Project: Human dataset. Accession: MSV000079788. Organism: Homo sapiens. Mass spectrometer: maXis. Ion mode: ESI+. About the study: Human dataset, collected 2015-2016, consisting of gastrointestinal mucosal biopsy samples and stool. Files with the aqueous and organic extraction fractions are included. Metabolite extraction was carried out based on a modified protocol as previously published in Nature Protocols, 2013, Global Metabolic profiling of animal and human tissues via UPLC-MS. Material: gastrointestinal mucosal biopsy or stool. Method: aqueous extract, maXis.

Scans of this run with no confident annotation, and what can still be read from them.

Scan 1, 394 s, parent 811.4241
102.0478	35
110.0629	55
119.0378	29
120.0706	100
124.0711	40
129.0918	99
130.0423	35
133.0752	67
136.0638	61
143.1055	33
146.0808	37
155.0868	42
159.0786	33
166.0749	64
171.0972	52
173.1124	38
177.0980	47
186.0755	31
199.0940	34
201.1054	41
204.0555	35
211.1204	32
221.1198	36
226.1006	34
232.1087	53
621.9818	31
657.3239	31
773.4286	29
By mass alone: 146.0808 C6H12NO3+, 129.0918 C7H13O2+.

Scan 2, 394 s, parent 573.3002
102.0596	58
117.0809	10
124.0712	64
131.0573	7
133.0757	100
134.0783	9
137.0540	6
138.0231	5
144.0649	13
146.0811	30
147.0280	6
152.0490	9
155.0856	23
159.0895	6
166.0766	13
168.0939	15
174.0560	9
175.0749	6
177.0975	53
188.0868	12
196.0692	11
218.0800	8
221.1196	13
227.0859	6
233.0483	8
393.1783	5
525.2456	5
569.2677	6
By mass alone: 155.0856 C12H11+, 146.0811 C6H12NO3+, 144.0649 C6H10NO3+.

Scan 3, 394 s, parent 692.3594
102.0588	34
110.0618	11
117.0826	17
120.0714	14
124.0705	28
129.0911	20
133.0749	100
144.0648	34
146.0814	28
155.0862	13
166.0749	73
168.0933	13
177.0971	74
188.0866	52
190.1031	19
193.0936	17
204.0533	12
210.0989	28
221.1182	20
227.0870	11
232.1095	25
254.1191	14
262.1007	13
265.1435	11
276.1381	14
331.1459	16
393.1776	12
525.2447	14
By mass alone: 155.0862 C12H11+, 144.0648 C6H10NO3+.

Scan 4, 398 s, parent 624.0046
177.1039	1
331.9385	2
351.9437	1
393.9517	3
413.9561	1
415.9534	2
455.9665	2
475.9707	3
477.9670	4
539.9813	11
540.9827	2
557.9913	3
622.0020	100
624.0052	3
Reads as inorganic or metal-containing ion. (p = 0.80)

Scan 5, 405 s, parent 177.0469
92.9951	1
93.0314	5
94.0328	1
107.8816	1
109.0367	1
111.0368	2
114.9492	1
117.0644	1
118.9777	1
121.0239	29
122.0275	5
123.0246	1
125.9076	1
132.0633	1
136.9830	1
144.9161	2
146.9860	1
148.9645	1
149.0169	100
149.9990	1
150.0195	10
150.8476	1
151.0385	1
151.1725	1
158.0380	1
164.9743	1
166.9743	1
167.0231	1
Tentative formulas, best first: C9H9N2S+ (score 0.09, explains 24%).

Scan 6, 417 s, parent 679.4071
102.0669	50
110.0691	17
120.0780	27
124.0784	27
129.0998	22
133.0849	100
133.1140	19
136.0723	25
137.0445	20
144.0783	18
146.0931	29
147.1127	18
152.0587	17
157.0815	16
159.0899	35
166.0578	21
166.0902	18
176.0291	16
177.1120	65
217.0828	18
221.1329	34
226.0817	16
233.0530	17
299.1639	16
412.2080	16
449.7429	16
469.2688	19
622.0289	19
[M+H]+ of C30H62O16; best candidate, uncertain: HO-PEG15-OH, OCCOCCOCCOCCOCCOCCOCCOCCOCCOCCOCCOCCOCCOCCOCCO.

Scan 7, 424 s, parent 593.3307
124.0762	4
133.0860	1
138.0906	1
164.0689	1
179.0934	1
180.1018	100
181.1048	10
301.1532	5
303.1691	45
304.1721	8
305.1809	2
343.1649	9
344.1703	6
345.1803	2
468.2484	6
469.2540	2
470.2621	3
[M+H]+ of C33H44N4O6; best candidate, uncertain: Urobilinogen, CCC1=C(C)C(Cc2[nH]c(Cc3[nH]c(CC4NC(=O)C(C)=C4CC)c(C)c3CCC(=O)O)c(CCC(=O)O)c2C)NC1=O. Class: Tetrapyrroles and derivatives. (p = 0.65).
Ranked candidates for C33H44N4O6 [M+H]+: Urobilinogen, CCC1=C(C)C(Cc2[nH]c(Cc3[nH]c(CC4NC(=O)C(C)=C4CC)c(C)c3CCC(=O)O)c(CCC(=O)O)c2C)NC1=O, p=65% | CCC1=C(C)C(Cc2[nH]c(Cc3[nH]c(CC4NC(=O)C(CC)=C4C)c(C)c3CCC(=O)O)c(CCC(=O)O)c2C)NC1=O, p=6% | other, p=29%

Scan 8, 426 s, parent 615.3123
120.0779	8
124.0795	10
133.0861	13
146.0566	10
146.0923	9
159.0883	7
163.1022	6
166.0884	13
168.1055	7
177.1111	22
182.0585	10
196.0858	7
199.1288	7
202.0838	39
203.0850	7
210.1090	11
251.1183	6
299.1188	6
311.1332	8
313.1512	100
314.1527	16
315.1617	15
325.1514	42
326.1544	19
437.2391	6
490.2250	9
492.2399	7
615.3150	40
Ion formula probably C33H44N4NaO6+. Class: Tetrapyrroles and derivatives. (p = 0.58).
Ranked candidates for C33H44N4O6 [M+Na]+: Urobilinogen, CCC1=C(C)C(Cc2[nH]c(Cc3[nH]c(CC4NC(=O)C(C)=C4CC)c(C)c3CCC(=O)O)c(CCC(=O)O)c2C)NC1=O, p=47% | other, p=53%
